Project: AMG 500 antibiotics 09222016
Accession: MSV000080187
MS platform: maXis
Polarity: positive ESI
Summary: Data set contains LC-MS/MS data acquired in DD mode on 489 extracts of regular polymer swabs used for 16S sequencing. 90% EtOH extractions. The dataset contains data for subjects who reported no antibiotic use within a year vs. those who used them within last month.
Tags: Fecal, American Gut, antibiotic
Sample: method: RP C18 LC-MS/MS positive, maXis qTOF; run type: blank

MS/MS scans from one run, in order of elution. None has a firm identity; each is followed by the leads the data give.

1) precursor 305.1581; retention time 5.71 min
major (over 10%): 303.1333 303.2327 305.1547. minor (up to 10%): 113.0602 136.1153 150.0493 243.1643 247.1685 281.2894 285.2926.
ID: Low-mass fragments fit 113.0602 C6H9O2+.

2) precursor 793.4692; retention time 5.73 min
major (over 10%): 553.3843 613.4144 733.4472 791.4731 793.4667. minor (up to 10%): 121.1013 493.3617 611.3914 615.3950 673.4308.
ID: Precursor loses C2H4O2 to 733.4472. Low-mass fragments fit 121.1013 C9H13+.

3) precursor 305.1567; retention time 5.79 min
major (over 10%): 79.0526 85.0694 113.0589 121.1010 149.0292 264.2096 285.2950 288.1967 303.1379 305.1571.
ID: Low-mass fragments fit 121.1010 C9H13+.

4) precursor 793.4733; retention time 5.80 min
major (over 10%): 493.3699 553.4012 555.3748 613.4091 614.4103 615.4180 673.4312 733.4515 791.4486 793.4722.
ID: Precursor loses C2H4O2 to 733.4515, C6H12O6 to 613.4091.

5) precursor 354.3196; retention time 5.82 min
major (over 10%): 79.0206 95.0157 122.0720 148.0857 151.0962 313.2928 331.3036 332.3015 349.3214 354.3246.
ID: No annotation.

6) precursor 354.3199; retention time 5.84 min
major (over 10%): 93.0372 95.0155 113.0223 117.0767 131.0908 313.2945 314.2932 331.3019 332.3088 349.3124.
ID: No annotation.

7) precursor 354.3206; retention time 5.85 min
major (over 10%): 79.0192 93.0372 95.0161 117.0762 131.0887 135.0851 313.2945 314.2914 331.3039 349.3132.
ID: No annotation.

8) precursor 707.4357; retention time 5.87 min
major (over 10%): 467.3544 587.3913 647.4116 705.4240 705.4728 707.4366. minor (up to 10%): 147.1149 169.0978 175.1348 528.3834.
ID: Precursor loses C2H4O2 to 647.4116.

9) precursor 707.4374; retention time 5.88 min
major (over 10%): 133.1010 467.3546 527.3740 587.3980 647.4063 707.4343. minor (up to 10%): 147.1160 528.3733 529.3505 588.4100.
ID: Ion formula probably C39H63O11+.

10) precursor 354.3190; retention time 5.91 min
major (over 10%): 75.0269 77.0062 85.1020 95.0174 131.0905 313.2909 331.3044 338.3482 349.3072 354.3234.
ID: Low-mass fragments fit 85.1020 C6H13+.

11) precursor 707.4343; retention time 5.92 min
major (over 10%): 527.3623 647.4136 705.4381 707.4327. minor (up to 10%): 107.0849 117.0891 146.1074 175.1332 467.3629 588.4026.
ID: Ion formula probably C37H64NaO11+. (p = 0.54).
Peak assignments: 707.4327: C37H64NaO11+ (precursor) | 647.4136: C35H60NaO9+ (loss of C2H4O2) | 175.1332: C9H19O3+ | 107.0849: C8H11+

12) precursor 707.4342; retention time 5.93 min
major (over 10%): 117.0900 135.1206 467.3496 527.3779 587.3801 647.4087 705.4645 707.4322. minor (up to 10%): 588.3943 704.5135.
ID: Unknown.

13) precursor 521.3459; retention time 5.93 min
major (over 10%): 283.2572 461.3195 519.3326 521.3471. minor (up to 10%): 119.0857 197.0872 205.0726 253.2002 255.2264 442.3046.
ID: Low-mass fragments fit 119.0857 C9H11+.

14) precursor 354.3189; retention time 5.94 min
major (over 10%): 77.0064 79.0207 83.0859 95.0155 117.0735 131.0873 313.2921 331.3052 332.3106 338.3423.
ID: Low-mass fragments fit 83.0859 C6H11+.

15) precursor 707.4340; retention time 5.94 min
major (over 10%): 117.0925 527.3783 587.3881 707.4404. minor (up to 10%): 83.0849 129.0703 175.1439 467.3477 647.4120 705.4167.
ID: Precursor loses C2H4O2 to 647.4120. Low-mass fragments fit 129.0703 C10H9+, 83.0849 C6H11+.

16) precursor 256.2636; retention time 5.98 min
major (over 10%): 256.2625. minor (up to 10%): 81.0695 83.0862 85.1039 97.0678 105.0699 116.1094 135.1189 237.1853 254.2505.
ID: Ion C16H34NO+, likely [M+H]+ of C16H33NO; structure open.

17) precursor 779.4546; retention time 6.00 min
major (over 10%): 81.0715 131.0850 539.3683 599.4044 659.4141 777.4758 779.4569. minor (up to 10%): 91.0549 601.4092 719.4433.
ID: Low-mass fragments fit 131.0850 C10H11+, 91.0549 C7H7+. Possible markers: 91.0549 (benzyl or tropylium).

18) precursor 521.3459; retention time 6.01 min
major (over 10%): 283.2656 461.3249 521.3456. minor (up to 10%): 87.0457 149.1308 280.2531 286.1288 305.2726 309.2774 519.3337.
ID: Precursor loses C2H4O2 to 461.3249.

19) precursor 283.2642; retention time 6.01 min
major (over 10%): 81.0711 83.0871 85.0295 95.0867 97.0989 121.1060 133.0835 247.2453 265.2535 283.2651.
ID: The ion is C18H35O2+. A better scan would help confirm this.

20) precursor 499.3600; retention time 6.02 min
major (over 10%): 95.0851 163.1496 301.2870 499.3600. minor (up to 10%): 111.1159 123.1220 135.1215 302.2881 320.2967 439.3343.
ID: Ion formula probably C26H52NaO7+. Another ion of the same compound would help confirm this.

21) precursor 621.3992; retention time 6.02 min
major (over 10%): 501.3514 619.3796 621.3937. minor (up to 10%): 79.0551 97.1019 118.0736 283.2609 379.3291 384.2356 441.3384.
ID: Low-mass fragments fit 97.1019 C7H13+, 79.0551 C6H7+.

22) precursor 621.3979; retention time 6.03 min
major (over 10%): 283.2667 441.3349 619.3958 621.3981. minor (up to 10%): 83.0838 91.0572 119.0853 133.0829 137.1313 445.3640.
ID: Precursor loses C6H8O6 to 445.3640, C6H12O6 to 441.3349. Low-mass fragments fit 119.0853 C9H11+.

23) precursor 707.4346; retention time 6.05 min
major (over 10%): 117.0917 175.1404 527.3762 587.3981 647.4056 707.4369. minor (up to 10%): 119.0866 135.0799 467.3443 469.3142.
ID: Low-mass fragments fit 117.0917 C6H13O2+.

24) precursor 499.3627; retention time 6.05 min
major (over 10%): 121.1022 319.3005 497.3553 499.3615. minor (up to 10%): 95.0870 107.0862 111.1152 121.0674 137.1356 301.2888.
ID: Ion formula probably C26H52NaO7+. Another ion of the same compound would help confirm this.

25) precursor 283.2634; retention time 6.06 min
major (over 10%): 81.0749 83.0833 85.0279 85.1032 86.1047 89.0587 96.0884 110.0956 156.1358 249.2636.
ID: Low-mass fragments fit 89.0587 C4H9O2+, 85.0279 C4H5O2+. Possible markers: 89.0587 (polyethylene glycol unit).

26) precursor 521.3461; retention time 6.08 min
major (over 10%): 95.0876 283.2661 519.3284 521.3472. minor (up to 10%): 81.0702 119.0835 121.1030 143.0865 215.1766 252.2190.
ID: Low-mass fragments fit 81.0702 C6H9+.

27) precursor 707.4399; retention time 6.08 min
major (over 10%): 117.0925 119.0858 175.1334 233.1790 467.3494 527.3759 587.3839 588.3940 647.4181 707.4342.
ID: Precursor loses C2H4O2 to 647.4181, C6H12O6 to 527.3759. Low-mass fragments fit 119.0858 C9H11+.

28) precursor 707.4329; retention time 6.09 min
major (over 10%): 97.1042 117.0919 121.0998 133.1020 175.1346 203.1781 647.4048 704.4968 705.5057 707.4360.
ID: Low-mass fragments fit 133.1020 C10H13+, 117.0919 C6H13O2+.

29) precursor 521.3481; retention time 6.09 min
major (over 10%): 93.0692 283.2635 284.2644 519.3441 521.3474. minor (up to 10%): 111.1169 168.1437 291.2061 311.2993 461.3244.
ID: Precursor loses C2H4O2 to 461.3244. Low-mass fragments fit 111.1169 C8H15+, 93.0692 C7H9+.

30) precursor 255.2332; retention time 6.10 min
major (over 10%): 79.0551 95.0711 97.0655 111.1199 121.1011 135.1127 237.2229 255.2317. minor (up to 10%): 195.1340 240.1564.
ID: Ion formula probably C16H31O2+.

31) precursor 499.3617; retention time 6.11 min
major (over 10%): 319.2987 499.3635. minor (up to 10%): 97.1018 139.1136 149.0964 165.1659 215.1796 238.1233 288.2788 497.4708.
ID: Precursor loses C6H12O6 to 319.2987. Low-mass fragments fit 149.0964 C10H13O+, 97.1018 C7H13+.

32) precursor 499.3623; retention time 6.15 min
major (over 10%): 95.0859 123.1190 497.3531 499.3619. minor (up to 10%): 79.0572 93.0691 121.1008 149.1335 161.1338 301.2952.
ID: Ion formula probably C26H52NaO7+. Another ion of the same compound would help confirm this.

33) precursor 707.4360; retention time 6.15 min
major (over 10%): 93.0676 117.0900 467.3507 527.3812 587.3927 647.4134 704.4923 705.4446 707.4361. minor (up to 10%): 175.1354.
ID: Precursor loses C2H4O2 to 647.4134.

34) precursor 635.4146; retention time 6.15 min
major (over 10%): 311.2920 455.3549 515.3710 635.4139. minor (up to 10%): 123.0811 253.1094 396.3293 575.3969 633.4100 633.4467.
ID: Ion formula probably C36H59O9+.
